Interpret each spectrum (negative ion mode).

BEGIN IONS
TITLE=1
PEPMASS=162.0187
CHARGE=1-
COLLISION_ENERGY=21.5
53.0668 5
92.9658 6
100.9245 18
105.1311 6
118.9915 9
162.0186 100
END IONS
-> Likely inorganic or metal-containing ion. A better scan would help confirm this. (p = 0.78). Retention 1423 s.

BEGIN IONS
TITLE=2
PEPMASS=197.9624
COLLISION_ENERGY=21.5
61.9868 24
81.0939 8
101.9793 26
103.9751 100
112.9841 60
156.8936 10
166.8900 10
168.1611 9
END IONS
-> Likely inorganic or metal-containing ion. (p = 0.80). Retention 1420 s.

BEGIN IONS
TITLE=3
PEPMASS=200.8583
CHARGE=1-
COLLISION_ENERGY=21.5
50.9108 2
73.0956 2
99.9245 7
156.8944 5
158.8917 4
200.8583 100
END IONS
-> Likely inorganic or metal-containing ion. (p = 0.65). Retention 1422 s.

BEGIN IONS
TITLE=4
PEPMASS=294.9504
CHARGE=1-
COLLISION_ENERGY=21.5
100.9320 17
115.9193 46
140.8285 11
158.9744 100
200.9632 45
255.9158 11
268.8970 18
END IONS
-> Likely inorganic or metal-containing ion. (p = 0.80). Retention 1419 s.

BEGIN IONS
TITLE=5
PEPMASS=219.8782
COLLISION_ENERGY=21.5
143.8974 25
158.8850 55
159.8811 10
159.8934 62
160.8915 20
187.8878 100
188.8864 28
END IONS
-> Likely inorganic or metal-containing ion. (p = 0.80). Retention 1419 s.

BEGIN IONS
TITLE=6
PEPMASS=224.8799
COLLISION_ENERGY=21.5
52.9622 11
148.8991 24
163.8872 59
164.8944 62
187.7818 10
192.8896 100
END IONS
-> Likely inorganic or metal-containing ion. (p = 0.80). Retention 1420 s.

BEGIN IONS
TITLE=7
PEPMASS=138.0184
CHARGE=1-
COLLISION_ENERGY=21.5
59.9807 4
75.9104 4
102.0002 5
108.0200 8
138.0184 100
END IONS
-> Likely inorganic or metal-containing ion. A better scan would help confirm this. (p = 0.78). Retention 1420 s.

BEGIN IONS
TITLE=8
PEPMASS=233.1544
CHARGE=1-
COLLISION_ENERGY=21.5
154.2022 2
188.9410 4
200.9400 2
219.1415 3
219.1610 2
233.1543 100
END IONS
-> Likely inorganic or metal-containing ion. A better scan would help confirm this. (p = 0.78). Retention 1422 s.

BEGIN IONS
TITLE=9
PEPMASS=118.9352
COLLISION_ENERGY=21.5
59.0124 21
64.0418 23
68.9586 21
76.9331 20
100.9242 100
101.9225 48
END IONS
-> Likely inorganic or metal-containing ion. A better scan would help confirm this. (p = 0.78) The spectrum may be mixed. Retention 1421 s.

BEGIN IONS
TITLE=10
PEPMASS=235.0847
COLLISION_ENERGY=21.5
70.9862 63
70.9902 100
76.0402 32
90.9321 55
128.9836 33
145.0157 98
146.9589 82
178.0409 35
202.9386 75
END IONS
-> Likely inorganic or metal-containing ion. A better scan would help confirm this. (p = 0.78). Retention 1423 s.

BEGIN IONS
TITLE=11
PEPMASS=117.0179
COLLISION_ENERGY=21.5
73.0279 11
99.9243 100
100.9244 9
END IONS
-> Likely inorganic or metal-containing ion. (p = 0.80) The spectrum may be mixed. Retention 1423 s.

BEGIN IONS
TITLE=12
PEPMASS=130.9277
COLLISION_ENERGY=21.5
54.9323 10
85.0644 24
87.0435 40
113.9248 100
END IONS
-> Likely inorganic or metal-containing ion. A better scan would help confirm this. (p = 0.78) The spectrum may be mixed. Retention 1419 s.

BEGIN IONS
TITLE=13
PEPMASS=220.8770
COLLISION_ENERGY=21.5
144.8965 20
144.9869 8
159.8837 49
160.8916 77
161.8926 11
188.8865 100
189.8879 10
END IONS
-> Likely inorganic or metal-containing ion. (p = 0.80). Retention 1419 s.

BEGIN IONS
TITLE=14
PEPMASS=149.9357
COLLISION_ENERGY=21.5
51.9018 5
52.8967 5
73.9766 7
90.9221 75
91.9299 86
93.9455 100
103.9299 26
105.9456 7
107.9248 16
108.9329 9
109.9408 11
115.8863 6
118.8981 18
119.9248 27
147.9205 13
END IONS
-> Likely inorganic or metal-containing ion. (p = 0.80). Retention 1423 s.

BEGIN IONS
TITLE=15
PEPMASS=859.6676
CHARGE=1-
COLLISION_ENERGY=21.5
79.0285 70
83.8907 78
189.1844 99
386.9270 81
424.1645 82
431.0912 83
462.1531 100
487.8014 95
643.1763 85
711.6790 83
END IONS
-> Best ion formula, uncertain: C52H91O9-. A better scan would help confirm this. Some main peaks are unassigned, so the spectrum may be mixed. Retention 1422 s.

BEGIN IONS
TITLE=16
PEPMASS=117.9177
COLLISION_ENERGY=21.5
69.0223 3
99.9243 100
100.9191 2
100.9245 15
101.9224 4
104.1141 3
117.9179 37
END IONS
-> Likely inorganic or metal-containing ion. A better scan would help confirm this. (p = 0.78) The spectrum may be mixed. Retention 1422 s.

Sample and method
Organism: Solanum lycopersicum
MS platform: Thermo Q Exactive Plus Orbitrap
Strain: Moneymaker
Treatment: hypoxia (48 h waterlogging)
Method: C30 reversed phase, negative mode
Extract: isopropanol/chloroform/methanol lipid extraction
Material: roots
Run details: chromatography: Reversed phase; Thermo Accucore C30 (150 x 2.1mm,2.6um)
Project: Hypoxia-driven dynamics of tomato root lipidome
